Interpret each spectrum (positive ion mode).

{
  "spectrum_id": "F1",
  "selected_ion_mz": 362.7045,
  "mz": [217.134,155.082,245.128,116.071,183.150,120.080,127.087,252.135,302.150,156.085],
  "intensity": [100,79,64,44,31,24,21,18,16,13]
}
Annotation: By mass alone: 116.071 C5H10NO2+. RT = 3.7 min

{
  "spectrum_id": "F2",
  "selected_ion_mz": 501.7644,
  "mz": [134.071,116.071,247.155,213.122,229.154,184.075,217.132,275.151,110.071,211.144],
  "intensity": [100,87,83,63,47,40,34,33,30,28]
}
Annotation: By mass alone: 116.071 C5H10NO2+. RT = 3.9 min

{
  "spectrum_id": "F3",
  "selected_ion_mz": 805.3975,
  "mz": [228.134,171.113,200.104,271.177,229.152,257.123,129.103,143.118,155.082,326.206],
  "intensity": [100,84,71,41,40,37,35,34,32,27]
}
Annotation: No confident match or formula. RT = 4.3 min

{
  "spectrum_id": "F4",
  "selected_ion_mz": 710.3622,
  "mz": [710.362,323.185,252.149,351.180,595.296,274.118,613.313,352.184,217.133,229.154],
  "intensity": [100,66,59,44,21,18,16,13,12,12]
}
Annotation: Not annotated. RT = 4.6 min

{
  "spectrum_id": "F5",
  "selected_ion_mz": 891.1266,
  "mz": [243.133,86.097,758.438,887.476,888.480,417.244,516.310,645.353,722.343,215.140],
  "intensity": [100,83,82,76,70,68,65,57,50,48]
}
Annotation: By mass alone: 86.097 C5H12N+. RT = 5.2 min

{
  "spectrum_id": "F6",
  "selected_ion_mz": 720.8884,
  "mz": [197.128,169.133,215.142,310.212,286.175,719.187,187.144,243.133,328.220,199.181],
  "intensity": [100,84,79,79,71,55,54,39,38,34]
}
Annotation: Unknown. RT = 5.5 min

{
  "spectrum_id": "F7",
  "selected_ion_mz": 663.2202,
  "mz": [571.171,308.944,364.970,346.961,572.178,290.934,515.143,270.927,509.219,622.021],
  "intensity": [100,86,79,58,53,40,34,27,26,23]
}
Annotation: Unassigned. RT = 5.7 min

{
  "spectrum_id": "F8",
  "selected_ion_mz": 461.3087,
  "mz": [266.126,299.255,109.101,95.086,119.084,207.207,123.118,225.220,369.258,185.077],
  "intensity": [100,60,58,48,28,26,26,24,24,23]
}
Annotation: Losses from the precursor: C6H10O5 to 299.255. By mass alone: 123.118 C9H15+. RT = 6.1 min

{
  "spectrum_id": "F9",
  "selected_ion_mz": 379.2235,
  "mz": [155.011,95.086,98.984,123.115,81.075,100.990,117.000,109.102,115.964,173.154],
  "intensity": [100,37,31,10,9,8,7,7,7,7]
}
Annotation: By mass alone: 109.102 C8H13+, 95.086 C7H11+. RT = 6.4 min

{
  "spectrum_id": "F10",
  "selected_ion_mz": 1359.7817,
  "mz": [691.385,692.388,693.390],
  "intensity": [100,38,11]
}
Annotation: The ion is C64H120NaO28+. Another ion of the same compound would help confirm this. Some main peaks are unassigned, so the spectrum may be mixed. RT = 6.7 min

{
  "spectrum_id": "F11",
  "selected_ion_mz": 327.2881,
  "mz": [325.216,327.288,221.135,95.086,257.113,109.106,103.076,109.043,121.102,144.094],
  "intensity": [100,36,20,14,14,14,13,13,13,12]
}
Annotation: By mass alone: 121.102 C9H13+. RT = 6.9 min

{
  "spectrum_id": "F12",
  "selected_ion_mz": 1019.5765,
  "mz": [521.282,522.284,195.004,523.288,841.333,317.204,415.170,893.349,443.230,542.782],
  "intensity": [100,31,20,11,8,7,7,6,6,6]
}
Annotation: Ion formula probably C46H94NaO18P2+. Another ion of the same compound would help confirm this. Some main peaks are unassigned, so the spectrum may be mixed. RT = 6.9 min

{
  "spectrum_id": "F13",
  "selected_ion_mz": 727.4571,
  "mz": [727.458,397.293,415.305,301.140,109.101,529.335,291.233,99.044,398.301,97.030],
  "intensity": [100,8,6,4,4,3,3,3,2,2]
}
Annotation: Unknown. RT = 7.1 min

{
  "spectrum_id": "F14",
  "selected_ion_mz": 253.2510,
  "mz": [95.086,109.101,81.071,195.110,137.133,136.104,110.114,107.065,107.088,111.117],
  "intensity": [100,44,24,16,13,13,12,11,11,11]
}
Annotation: Ion formula probably C17H33O+. Another ion of the same compound would help confirm this. RT = 8.8 min.
Peak formulas, by exact mass: 137.133 C10H17+; 111.117 C8H15+; 109.101 C8H13+; 95.086 C7H11+; 81.071 C6H9+

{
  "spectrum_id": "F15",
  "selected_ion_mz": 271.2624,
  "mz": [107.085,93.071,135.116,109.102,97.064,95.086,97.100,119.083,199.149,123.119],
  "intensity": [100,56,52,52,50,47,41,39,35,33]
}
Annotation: Ion formula probably C17H35O2+. Some main peaks are unassigned, so the spectrum may be mixed. RT = 8.8 min

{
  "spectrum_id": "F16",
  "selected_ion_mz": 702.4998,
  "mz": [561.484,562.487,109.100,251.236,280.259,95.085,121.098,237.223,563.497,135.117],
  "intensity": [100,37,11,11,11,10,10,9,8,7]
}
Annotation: Ion formula probably C38H73NO8P+. RT = 9.3 min.
Peak formulas, by exact mass: 561.484 C36H65O4+; 251.236 C17H31O+; 237.223 C16H29O+; 135.117 C10H15+; 109.100 C8H13+; 95.085 C7H11+

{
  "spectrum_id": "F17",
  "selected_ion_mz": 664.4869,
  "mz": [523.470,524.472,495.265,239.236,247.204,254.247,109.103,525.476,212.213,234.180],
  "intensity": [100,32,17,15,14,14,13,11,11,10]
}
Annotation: Likely formula C35H70NO8P ([M+H]+, ion C35H71NO8P+). RT = 10.6 min.
Peak formulas, by exact mass: 523.470 C33H63O4+; 254.247 C16H32NO+; 247.204 C17H27O+; 239.236 C16H31O+; 109.103 C8H13+

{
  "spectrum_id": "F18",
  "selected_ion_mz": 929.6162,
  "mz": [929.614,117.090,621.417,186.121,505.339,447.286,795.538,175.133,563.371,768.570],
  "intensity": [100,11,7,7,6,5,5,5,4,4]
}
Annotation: Unknown. RT = 10.9 min

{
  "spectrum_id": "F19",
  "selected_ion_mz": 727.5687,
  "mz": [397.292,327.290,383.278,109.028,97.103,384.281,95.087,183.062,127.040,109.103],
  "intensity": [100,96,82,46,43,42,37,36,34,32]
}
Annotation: By mass alone: 109.103 C8H13+, 95.087 C7H11+. RT = 10.9 min

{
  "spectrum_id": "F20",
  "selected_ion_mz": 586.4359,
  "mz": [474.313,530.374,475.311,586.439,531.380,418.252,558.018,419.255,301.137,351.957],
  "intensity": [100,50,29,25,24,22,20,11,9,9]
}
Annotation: Ion formula probably C38H56N3O2+. RT = 10.9 min.
Peak formulas, by exact mass: 586.439 C38H56N3O2+ (precursor); 530.374 C34H48N3O2+ (loss of C4H8); 474.313 C30H40N3O2+; 418.252 C26H32N3O2+; 301.137 C20H17N2O+

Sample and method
Source given for the study: environmental samples
Instrument: maXis
Preparation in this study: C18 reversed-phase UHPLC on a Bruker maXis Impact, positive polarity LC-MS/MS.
Material: bacterial isolate
Setting: cave
Study: Cave Bacteria Metabolic Profiling
